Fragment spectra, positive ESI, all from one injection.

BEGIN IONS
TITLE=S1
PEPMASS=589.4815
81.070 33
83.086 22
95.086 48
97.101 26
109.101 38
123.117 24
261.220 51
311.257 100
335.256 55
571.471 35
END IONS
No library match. Formula: undetermined. Fragments with one fitting formula: 123.117 C9H15+, 109.101 C8H13+, 97.101 C7H13+, 95.086 C7H11+, 83.086 C6H11+, 81.070 C6H9+. tR 20.7 min.

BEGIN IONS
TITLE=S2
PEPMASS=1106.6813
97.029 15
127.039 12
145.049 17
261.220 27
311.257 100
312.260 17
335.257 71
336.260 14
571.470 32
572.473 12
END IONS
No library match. Formula: undetermined. Fragments with one fitting formula: 97.029 C5H5O2+. tR 20.8 min.

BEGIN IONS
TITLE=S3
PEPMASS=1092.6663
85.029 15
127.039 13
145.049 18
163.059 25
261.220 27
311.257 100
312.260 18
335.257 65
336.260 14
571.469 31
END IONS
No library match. Formula: undetermined. Fragments with one fitting formula: 85.029 C4H5O2+. tR 20.7 min.

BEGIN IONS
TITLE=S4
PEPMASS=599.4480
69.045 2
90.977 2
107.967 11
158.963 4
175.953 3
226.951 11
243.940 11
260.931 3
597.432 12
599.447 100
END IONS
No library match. Formula: undetermined. Fragments with one fitting formula: 69.045 C3H5N2+. tR 19.9 min.

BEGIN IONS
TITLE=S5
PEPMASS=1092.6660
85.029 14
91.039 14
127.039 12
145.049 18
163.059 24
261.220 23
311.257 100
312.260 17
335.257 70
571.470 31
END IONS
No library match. Formula: undetermined. Fragments with one fitting formula: 91.039 C3H7O3+, 85.029 C4H5O2+. tR 20.9 min.

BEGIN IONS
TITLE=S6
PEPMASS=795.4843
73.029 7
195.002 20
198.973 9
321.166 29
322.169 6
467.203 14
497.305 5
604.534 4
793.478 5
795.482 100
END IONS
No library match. Formula: undetermined. Fragments with one fitting formula: 73.029 C3H5O2+. tR 20.6 min.

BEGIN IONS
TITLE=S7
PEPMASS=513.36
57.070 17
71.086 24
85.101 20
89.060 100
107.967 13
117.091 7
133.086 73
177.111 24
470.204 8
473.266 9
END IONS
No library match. Formula: undetermined. Fragments with one fitting formula: 89.060 C4H9O2+, 85.101 C6H13+, 71.086 C5H11+, 57.070 C4H9+. tR 20.3 min.

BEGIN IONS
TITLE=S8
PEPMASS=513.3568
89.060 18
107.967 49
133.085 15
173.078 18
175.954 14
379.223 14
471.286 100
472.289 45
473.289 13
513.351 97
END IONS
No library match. Formula: undetermined. Fragments with one fitting formula: 89.060 C4H9O2+. tR 20.0 min.

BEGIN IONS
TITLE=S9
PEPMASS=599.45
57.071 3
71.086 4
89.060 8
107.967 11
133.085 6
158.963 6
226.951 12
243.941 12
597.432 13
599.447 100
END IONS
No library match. Formula: undetermined. Fragments with one fitting formula: 89.060 C4H9O2+, 71.086 C5H11+, 57.071 C4H9+. tR 20.0 min.

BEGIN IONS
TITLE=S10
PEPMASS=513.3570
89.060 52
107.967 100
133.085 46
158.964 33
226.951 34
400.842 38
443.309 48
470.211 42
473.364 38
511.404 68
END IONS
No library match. Formula: undetermined. Fragments with one fitting formula: 89.060 C4H9O2+. tR 20.6 min.

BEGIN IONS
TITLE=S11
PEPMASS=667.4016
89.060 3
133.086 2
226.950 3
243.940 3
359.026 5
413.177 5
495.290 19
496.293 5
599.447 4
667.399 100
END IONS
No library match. Formula: undetermined. Fragments with one fitting formula: 89.060 C4H9O2+. tR 19.9 min.

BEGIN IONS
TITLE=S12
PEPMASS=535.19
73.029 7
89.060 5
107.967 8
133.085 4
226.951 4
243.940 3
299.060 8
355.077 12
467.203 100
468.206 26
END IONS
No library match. Formula: undetermined. Fragments with one fitting formula: 89.060 C4H9O2+, 73.029 C3H5O2+. tR 19.9 min.

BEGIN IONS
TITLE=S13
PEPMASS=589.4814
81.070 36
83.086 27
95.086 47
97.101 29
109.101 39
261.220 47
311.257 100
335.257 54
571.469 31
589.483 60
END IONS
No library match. Formula: undetermined. Fragments with one fitting formula: 109.101 C8H13+, 97.101 C7H13+, 95.086 C7H11+, 83.086 C6H11+, 81.070 C6H9+. tR 20.6 min.

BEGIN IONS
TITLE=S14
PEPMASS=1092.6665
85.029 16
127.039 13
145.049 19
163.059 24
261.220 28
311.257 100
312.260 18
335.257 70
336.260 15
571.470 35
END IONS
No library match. Formula: undetermined. Fragments with one fitting formula: 85.029 C4H5O2+. tR 20.2 min.

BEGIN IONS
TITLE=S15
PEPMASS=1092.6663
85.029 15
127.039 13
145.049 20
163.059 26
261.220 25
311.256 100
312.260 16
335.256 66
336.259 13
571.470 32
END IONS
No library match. Formula: undetermined. Fragments with one fitting formula: 85.029 C4H5O2+. tR 19.9 min.

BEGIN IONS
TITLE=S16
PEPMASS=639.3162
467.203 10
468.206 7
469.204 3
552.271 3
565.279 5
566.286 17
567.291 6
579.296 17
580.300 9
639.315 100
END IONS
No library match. Formula: undetermined. tR 20.4 min.

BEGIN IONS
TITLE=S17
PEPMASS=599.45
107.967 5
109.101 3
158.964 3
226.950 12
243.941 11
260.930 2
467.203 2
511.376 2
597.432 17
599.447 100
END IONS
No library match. Formula: undetermined. Fragments with one fitting formula: 109.101 C8H13+. tR 20.4 min.

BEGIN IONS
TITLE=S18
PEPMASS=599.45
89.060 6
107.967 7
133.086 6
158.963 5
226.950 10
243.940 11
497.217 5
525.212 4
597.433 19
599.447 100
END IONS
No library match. Formula: undetermined. Fragments with one fitting formula: 89.060 C4H9O2+. tR 20.3 min.

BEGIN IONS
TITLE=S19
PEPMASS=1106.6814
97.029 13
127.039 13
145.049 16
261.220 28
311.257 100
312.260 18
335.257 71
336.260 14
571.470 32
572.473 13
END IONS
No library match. Formula: undetermined. Fragments with one fitting formula: 97.029 C5H5O2+. tR 20.7 min.

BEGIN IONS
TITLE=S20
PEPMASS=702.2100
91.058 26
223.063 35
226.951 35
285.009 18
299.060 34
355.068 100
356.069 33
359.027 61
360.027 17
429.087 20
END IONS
Likely siloxane background ion. (p = 0.95). tR 19.9 min.

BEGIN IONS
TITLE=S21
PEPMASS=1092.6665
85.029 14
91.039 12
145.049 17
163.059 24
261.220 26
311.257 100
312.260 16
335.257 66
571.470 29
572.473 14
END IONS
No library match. Formula: undetermined. Fragments with one fitting formula: 91.039 C3H7O3+, 85.029 C4H5O2+. tR 20.6 min.

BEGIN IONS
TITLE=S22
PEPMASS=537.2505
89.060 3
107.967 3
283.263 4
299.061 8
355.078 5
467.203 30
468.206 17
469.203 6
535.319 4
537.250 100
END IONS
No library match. Formula: undetermined. Fragments with one fitting formula: 89.060 C4H9O2+. tR 20.0 min.

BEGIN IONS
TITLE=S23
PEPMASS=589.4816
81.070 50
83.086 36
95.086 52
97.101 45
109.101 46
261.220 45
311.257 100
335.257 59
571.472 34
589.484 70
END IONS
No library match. Formula: undetermined. Fragments with one fitting formula: 109.101 C8H13+, 97.101 C7H13+, 95.086 C7H11+, 83.086 C6H11+, 81.070 C6H9+. tR 20.4 min.

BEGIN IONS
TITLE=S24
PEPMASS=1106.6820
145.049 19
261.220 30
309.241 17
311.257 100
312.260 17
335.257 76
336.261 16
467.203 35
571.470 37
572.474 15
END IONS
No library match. Formula: undetermined. tR 20.4 min.

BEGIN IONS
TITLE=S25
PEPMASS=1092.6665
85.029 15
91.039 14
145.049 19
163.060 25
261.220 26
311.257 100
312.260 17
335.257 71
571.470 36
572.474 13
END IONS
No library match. Formula: undetermined. Fragments with one fitting formula: 91.039 C3H7O3+, 85.029 C4H5O2+. tR 20.3 min.

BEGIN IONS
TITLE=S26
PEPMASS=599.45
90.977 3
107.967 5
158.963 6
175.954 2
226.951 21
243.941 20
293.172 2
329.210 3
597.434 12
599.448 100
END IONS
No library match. Formula: undetermined. tR 20.7 min.

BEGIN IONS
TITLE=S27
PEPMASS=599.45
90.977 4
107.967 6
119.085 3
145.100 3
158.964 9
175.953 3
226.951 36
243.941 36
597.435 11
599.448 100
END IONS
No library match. Formula: undetermined. Fragments with one fitting formula: 119.085 C9H11+. tR 20.9 min.

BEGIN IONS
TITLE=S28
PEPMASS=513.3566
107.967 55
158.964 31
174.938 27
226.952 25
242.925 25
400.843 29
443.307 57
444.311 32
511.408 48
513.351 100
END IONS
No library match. Formula: undetermined. tR 20.8 min.

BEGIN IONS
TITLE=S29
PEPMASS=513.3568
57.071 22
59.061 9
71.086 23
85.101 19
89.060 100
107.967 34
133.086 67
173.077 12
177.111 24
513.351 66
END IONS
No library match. Formula: undetermined. Fragments with one fitting formula: 89.060 C4H9O2+, 85.101 C6H13+, 71.086 C5H11+, 59.061 C2H7N2+, 57.071 C4H9+. tR 20.1 min.

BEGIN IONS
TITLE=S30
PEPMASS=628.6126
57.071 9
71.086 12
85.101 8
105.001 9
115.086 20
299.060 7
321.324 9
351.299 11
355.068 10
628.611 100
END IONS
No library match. Formula: undetermined. Fragments with one fitting formula: 115.086 C5H11N2O+, 85.101 C6H13+, 71.086 C5H11+, 57.071 C4H9+. tR 20.0 min.

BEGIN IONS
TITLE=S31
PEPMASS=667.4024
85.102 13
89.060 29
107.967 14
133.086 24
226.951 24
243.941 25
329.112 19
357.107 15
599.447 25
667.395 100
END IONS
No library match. Formula: undetermined. Fragments with one fitting formula: 89.060 C4H9O2+, 85.102 C6H13+. tR 20.1 min.

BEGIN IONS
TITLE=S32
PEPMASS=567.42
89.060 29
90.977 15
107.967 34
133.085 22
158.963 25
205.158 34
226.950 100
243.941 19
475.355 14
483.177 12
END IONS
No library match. Formula: undetermined. Fragments with one fitting formula: 89.060 C4H9O2+. tR 19.9 min.

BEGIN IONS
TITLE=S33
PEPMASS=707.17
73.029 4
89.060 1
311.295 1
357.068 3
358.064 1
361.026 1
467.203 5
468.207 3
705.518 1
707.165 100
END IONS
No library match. Formula: undetermined. Fragments with one fitting formula: 89.060 C4H9O2+, 73.029 C3H5O2+. tR 19.9 min.

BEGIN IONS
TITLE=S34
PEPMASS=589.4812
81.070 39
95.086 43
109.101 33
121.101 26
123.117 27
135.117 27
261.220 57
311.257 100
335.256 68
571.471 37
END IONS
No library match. Formula: undetermined. Fragments with one fitting formula: 135.117 C10H15+, 123.117 C9H15+, 121.101 C9H13+, 109.101 C8H13+, 95.086 C7H11+, 81.070 C6H9+. tR 20.9 min.

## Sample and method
Sample origin: Nostoc punctiforme
MS platform: Q Exactive
Study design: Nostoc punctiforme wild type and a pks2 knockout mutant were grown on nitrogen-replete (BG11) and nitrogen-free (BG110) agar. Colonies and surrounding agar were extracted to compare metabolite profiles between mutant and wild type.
Preparation in this study: Colonies and surrounding agar extracted; analysed by UPLC-MS on a Q Exactive.
Genotype: wild type
Strain: ATCC 29133 (PCC 73102)
Extract: colony and surrounding agar
Project: Nostoc punctiforme ATCC 29133
